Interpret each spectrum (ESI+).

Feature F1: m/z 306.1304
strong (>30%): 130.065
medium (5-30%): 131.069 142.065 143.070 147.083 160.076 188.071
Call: Small ions: 142.065 C10H8N+, 130.065 C9H8N+. Ranked ion formulas (unconfirmed): C11H20N3O7+, score 0.14. Observed at 5.1 min.

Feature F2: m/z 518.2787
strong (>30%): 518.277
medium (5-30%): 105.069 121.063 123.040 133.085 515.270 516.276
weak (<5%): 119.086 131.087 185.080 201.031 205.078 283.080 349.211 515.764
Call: Small ions: 119.086 C9H11+, 105.069 C8H9+. Observed at 6.0 min.

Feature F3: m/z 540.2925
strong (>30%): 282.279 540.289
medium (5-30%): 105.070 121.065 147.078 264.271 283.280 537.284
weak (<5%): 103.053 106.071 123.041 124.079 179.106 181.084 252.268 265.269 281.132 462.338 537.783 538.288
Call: Small ions: 121.065 C8H9O+, 105.070 C8H9+, 103.053 C8H7+. Observed at 6.0 min.

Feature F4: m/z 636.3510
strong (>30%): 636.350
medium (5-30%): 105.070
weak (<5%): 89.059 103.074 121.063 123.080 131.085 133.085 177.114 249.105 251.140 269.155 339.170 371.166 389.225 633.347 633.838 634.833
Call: Small ions: 131.085 C10H11+, 105.070 C8H9+, 89.059 C4H9O2+. Observed at 6.8 min.

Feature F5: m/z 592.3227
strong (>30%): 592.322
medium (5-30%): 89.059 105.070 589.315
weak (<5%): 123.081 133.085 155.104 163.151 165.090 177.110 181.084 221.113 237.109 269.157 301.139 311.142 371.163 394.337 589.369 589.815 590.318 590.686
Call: Small ions: 123.081 C8H11O+, 105.070 C8H9+, 89.059 C4H9O2+. Observed at 6.8 min.

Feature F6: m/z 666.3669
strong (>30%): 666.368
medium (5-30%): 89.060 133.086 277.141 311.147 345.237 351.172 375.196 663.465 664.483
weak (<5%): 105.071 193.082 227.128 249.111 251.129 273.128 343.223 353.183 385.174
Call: Small ions: 133.086 C6H13O3+, 89.060 C4H9O2+. Observed at 7.4 min.

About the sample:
Sample origin: Ceratotherium simum simum
Acquired on: maXis
Preparation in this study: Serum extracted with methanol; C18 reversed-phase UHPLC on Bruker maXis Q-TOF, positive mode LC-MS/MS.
Extract: methanol
Treatment: digested
Material: serum
Data set: SD Zoo - Rhino serum - 2020
Keywords: Rhino, serum metabolome
